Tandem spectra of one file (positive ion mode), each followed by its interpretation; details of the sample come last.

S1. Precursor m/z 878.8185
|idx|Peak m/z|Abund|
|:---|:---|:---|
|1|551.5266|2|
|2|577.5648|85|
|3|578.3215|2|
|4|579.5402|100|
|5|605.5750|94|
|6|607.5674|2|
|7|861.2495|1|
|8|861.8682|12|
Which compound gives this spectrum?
The ion is C55H108NO6+. Elutes at 28.6 min.

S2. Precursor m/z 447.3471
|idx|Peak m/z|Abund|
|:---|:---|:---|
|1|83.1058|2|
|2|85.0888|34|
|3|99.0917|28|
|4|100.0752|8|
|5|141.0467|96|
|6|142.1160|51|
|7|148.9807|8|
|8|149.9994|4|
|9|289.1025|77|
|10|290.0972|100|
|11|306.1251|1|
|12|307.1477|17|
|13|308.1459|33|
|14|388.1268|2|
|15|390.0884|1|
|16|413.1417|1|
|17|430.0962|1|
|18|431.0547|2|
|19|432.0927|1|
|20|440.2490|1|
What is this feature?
Ion formula probably C28H47O4+. A better scan would help confirm this. Some main peaks are unassigned, so the spectrum may be mixed. Elutes at 28.7 min.

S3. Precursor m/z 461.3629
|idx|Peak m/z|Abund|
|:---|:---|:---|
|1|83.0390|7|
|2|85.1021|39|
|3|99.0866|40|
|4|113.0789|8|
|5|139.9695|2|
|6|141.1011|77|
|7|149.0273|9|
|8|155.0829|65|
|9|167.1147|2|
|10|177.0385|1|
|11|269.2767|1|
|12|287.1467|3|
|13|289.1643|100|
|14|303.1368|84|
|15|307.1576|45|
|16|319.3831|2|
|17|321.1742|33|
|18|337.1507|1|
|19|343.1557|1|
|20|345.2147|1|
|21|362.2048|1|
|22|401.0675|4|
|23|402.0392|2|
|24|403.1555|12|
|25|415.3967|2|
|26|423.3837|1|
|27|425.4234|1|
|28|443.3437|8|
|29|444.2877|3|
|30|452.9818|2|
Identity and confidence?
Ion formula probably C29H49O4+. This ion alone may not settle the call. Some main peaks are unassigned, so the spectrum may be mixed. Elutes at 28.8 min.

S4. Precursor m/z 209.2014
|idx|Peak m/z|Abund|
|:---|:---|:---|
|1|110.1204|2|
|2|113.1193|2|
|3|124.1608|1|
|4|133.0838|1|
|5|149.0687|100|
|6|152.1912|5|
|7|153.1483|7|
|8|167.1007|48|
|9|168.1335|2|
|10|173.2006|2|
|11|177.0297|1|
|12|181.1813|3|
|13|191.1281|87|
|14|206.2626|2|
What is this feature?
The ion is C13H25N2+. A better scan would help confirm this. Some main peaks are unassigned, so the spectrum may be mixed. Elutes at 28.9 min.

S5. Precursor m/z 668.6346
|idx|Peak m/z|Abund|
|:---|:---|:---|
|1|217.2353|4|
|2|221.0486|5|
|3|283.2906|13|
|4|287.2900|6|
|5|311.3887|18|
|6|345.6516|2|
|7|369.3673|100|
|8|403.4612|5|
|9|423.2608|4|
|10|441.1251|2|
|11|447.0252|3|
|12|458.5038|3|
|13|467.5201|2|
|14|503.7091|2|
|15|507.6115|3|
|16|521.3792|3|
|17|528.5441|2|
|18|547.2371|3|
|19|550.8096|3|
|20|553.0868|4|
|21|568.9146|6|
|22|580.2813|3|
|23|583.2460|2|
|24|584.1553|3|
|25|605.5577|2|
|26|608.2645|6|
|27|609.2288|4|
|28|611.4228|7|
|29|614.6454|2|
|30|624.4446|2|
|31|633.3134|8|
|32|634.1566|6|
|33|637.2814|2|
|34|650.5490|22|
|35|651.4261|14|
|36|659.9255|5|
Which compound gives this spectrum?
Ion formula probably C45H82NO2+. A better scan would help confirm this. Some main peaks are unassigned, so the spectrum may be mixed. Elutes at 29.0 min.

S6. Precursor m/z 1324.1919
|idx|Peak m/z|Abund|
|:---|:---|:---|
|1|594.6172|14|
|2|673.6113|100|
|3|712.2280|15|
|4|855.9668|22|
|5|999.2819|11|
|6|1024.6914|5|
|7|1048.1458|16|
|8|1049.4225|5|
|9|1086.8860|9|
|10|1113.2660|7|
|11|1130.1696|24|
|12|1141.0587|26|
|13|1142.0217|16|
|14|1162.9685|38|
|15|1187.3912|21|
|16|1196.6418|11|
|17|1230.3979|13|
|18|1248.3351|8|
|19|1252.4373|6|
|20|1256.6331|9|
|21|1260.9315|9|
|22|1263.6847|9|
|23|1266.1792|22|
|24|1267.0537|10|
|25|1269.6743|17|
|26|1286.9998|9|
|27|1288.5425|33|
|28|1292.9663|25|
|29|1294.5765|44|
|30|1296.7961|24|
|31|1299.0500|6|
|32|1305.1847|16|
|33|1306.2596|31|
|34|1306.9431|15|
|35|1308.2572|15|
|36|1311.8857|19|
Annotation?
Ion formula probably C90H156NaO4+. This ion alone may not settle the call. Elutes at 29.0 min.

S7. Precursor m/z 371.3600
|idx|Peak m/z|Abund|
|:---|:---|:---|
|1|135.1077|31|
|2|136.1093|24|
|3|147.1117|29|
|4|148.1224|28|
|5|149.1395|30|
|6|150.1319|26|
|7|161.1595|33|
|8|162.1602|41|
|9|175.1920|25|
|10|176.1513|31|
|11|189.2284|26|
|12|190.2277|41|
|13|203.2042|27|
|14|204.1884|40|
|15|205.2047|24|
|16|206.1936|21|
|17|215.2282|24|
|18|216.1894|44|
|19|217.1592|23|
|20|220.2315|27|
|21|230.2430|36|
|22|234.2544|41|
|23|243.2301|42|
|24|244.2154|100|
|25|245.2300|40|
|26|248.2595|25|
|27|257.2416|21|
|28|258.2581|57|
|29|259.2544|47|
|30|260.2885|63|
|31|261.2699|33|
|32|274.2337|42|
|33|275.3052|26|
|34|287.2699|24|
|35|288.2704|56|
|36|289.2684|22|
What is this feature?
By mass alone: 162.1602 C7H20N3O+, 149.1395 C5H17N4O+. No confident formula. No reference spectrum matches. Elutes at 29.0 min.

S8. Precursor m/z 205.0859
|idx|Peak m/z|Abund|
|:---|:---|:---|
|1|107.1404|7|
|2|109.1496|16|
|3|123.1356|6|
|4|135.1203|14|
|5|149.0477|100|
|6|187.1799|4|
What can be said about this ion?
Likely siloxane background ion. Elutes at 29.0 min.

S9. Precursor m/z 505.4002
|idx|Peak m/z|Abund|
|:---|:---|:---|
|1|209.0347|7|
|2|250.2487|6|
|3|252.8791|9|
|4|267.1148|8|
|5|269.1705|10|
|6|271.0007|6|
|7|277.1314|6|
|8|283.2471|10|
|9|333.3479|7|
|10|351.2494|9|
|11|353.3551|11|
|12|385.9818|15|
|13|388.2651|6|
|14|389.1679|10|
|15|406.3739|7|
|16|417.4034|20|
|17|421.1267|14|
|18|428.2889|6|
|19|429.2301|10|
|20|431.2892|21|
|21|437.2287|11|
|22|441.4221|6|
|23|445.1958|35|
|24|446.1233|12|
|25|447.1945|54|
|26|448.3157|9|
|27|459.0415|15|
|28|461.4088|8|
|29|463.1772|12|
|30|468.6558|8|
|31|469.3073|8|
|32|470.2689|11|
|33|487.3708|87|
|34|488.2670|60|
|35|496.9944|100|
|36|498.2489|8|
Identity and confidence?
Ion formula probably C30H53N2O4+. A better scan would help confirm this. Some main peaks are unassigned, so the spectrum may be mixed. Elutes at 29.2 min.

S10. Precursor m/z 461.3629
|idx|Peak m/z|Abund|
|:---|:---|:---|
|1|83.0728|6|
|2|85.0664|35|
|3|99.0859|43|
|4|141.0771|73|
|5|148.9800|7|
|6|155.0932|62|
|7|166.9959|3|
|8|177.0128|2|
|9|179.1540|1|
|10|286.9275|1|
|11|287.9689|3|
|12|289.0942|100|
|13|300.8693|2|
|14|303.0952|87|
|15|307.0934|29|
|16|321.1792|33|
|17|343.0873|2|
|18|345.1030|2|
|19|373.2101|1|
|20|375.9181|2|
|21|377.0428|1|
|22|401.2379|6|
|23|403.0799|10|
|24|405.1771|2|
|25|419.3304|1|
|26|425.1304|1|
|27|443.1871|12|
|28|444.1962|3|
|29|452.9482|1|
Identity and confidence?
By mass alone: 155.0932 C6H11N4O+, 141.0771 C5H9N4O+. No confident formula. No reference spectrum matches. Elutes at 29.3 min.

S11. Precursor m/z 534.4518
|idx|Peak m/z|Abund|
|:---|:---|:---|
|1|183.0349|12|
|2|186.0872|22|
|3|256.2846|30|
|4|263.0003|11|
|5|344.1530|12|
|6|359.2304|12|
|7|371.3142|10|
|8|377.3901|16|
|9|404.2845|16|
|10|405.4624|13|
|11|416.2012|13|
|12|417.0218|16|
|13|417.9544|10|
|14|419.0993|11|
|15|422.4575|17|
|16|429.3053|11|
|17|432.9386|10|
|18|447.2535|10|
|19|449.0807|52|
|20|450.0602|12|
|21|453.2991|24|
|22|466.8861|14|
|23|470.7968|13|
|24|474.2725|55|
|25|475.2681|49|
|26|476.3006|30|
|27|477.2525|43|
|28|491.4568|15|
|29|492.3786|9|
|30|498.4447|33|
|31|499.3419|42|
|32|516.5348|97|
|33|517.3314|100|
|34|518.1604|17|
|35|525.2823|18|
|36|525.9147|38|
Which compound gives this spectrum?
Ion formula probably C33H60NO4+. A better scan would help confirm this. Elutes at 29.4 min.

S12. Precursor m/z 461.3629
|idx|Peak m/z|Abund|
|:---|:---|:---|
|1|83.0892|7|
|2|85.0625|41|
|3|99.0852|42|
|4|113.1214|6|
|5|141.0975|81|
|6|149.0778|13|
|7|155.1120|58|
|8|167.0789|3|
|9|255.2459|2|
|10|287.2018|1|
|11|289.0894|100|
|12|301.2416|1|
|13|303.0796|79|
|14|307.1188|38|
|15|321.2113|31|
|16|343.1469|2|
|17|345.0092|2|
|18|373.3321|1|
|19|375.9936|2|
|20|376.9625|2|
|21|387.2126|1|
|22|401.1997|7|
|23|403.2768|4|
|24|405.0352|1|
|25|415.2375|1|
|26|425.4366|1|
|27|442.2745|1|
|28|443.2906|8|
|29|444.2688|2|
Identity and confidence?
Ion formula probably C29H49O4+. A better scan would help confirm this. Some main peaks are unassigned, so the spectrum may be mixed. Elutes at 29.7 min.

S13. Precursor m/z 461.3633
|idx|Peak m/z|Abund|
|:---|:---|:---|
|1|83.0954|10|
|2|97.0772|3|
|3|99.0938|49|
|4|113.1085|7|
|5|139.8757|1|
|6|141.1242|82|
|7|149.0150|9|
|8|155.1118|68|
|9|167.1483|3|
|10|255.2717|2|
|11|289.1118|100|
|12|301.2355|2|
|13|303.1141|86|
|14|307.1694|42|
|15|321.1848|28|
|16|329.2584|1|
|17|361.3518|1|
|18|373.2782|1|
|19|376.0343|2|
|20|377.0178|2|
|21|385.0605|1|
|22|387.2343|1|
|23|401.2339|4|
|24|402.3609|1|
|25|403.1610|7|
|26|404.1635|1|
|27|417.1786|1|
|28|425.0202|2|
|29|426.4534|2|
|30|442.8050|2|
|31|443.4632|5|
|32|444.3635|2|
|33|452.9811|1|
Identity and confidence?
Ion formula probably C29H49O4+. This ion alone may not settle the call. Some main peaks are unassigned, so the spectrum may be mixed. Elutes at 30.4 min.

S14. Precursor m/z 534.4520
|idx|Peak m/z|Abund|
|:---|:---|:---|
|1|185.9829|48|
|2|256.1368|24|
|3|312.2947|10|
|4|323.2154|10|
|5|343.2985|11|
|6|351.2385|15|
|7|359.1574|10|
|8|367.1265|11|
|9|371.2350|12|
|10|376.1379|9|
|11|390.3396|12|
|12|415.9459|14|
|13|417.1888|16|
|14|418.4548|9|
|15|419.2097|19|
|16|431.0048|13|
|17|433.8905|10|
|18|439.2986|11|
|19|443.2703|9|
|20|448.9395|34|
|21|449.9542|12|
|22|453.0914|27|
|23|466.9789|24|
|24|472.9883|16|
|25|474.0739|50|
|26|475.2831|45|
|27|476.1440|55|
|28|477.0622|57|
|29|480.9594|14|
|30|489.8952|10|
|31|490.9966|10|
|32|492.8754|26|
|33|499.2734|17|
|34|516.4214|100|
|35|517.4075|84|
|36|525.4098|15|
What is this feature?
Ion formula probably C33H60NO4+. A better scan would help confirm this. Elutes at 30.7 min.

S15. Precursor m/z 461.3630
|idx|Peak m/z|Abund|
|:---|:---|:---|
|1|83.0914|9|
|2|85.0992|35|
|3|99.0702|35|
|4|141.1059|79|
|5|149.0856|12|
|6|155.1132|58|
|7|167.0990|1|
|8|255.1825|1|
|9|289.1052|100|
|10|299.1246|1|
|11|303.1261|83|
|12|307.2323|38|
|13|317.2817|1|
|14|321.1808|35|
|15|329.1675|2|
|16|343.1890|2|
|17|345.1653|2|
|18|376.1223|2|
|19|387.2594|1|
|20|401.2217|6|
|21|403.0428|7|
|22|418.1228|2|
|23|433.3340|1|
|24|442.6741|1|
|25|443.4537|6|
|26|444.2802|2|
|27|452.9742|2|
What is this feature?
Ion formula probably C29H49O4+. This ion alone may not settle the call. Some main peaks are unassigned, so the spectrum may be mixed. Elutes at 31.0 min.

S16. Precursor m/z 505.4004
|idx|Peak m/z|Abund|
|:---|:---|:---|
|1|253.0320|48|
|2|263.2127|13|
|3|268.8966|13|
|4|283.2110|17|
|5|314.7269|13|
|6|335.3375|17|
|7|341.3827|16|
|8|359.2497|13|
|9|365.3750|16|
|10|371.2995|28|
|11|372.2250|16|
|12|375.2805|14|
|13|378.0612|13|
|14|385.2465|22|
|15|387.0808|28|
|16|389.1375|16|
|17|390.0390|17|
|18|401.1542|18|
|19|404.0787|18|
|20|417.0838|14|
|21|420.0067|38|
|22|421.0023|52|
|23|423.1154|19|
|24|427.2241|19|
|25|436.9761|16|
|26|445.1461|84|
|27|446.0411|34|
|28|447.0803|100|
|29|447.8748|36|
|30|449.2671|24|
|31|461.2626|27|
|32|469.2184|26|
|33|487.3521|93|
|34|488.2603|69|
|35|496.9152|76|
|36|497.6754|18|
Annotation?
Ion formula probably C30H53N2O4+. A better scan would help confirm this. Elutes at 31.1 min.

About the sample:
Mass spectrometer: LTQ Velos ETD
This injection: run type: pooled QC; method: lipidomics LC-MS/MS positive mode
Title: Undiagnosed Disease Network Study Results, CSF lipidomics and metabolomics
